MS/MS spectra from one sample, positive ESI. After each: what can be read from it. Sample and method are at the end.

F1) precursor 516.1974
strong (above 20% of base peak) at m/z 336.1203 [C18H19NNaO4+ (loss of C10H12O3)]; 256.0991; 255.0893 [C15H13NO3+•]; 376.1474; 121.0261 [C5H6NaO2+].
medium (5-20%) at m/z 226.0792; 159.0784 [C9H12NaO+]; 401.1156; 376.2478; 143.0443; 376.2076; 171.0704; 356.0806.
Assignment: Ion C28H31NNaO7+, likely [M+Na]+ of C28H31NO7; structure open. A better scan would help confirm this. Confidence 0.89. RT = 5.0 min

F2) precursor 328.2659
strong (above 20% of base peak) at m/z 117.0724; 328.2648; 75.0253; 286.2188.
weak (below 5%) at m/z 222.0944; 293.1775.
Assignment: Precursor loses C3H6 to 286.2188. Candidate ion formulas, none certain: C19H38NOS+ (82% of fragment height). RT = 5.0 min

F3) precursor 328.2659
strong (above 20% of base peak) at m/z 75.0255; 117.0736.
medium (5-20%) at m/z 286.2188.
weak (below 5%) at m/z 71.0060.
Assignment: Precursor loses C3H6 to 286.2188. Candidate ion formulas, none certain: C19H38NOS+ (81% of fragment height). RT = 5.0 min

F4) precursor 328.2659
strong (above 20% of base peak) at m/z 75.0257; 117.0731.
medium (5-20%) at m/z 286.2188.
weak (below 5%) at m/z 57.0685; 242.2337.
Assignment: Precursor loses C3H6 to 286.2188. Candidate ion formulas, none certain: C19H38NOS+ (77% of fragment height). RT = 5.0 min

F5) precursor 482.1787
strong (above 20% of base peak) at m/z 482.1799 [C25H25N5NaO4+ precursor]; 446.1962.
medium (5-20%) at m/z 227.1060 [C15H15O2+]; 283.1315; 464.2018; 237.1267 [C17H17O+]; 255.1385 [C17H19O2+].
weak (below 5%) at m/z 159.1180; 436.2116; 136.0755 [C8H10NO+]; 418.2000; 182.0819 [C9H12NO3+]; 420.2181; 312.1617 [C22H20N2+•]; 265.1187; 211.1476 [C16H19+]; 201.1276 [C14H17O+]; 301.1415; 245.1169 [C15H17O3+]; 189.0928; 382.1613; 264.0885 [C14H10N5O+]; 422.1955; 199.1127 [C14H15O+]; 195.1141; 197.1278 [C10H17N2O2+]; 157.1015 [C12H13+]; 400.1870.
Assignment: Tentative composition C25H25N5NaO4+. Another ion of the same compound would help confirm this. Confidence 0.73. RT = 5.1 min

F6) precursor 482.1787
strong (above 20% of base peak) at m/z 482.1790 [C25H25N5NaO4+ precursor].
medium (5-20%) at m/z 227.1058 [C15H15O2+]; 199.1122 [C14H15O+]; 255.1373 [C17H19O2+]; 159.1161 [C12H15+]; 245.1168 [C15H17O3+]; 446.1966; 237.1252 [C15H18NaO+]; 283.1343; 136.0749 [C8H10NO+]; 464.1686 [C25H23N5NaO3+ (loss of H2O)].
weak (below 5%) at m/z 211.1483 [C16H19+]; 265.1226 [C18H17O2+]; 121.0642 [C8H9O+]; 201.1254 [C12H18NaO+]; 239.1451; 241.1205; 163.0745 [C10H11O2+]; 175.1129; 171.1158 [C13H15+]; 397.1268; 157.0973 [C7H13N2O2+]; 210.1065; 209.1318 [C16H17+]; 125.0600 [C7H9O2+]; 464.2004; 221.1336; 183.1175 [C14H15+].
Assignment: Tentative composition C25H25N5NaO4+. Another ion of the same compound would help confirm this. Confidence 0.76. RT = 5.1 min

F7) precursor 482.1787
strong (above 20% of base peak) at m/z 199.1127; 227.1070 [C15H15O2+]; 171.1165 [C13H15+]; 156.0938 [C12H12+•]; 237.1286; 136.0748 [C8H10NO+]; 145.0642 [C10H9O+]; 43.0174 [C2H3O+]; 159.1166 [C12H15+]; 162.0563; 157.1014 [C12H13+]; 119.0500; 93.0698 [C7H9+]; 145.1020; 184.0876.
medium (5-20%) at m/z 143.0856 [C11H11+]; 107.0863 [C8H11+]; 159.0800 [C11H11O+]; 137.0601 [C8H9O2+]; 186.1030 [C11H12N3+]; 146.0736; 210.1016 [C13H12N3+]; 211.1497; 185.0947; 155.0850 [C12H11+]; 239.1403 [C15H20NaO+]; 212.0802; 109.0640 [C7H9O+].
Assignment: Tentative composition C25H25N5NaO4+. Another ion of the same compound would help confirm this. Confidence 0.72. RT = 5.1 min

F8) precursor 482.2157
strong (above 20% of base peak) at m/z 283.1320 [C18H19O3+ (loss of C9H13NO4)]; 446.1949 [C27H28NO5+ (loss of 2 H2O)]; 464.2069 [C27H30NO6+ (loss of H2O)]; 418.2007 [C26H28NO4+ (loss of CH2O2 + H2O)]; 182.0827; 255.1391 [C17H19O2+]; 159.1174 [C12H15+]; 301.1424 [C18H21O4+ (loss of C9H11NO3)]; 265.1206 [C18H17O2+]; 436.2067; 227.1084; 245.1169 [C15H17O3+]; 211.1474 [C16H19+]; 257.1563; 420.2173 [C26H30NO4+ (loss of CH2O3)]; 136.0778; 199.1095.
medium (5-20%) at m/z 382.1599; 237.1267 [C17H17O+]; 422.1932 [C25H28NO5+ (loss of C2H4O2)]; 264.0878 [C13H14NO5+]; 234.1086; 185.0952 [C13H13O+]; 177.0943; 239.1415 [C17H19O+]; 201.1268 [C14H17O+]; 181.0997 [C14H13+]; 324.1229 [C19H18NO4+ (loss of C8H14O3)].
Assignment: Ion C27H32NO7+, likely [M+H]+ of C27H31NO7; structure open. Confidence 0.88. RT = 5.1 min.
Ranked candidates for C27H31NO7 [M+H]+: CC(C=CC(=O)C(C)C(=O)NC(Cc1ccc(O)cc1)C(=O)O)=CC=CC(C)=CC(C)=CC(=O)O (in silico), p=10%; something else, p=90%

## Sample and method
Sample origin: Penicillium atrosanguineum
Mass spectrometer: 6545 Q-TOF LC/MS
Preparation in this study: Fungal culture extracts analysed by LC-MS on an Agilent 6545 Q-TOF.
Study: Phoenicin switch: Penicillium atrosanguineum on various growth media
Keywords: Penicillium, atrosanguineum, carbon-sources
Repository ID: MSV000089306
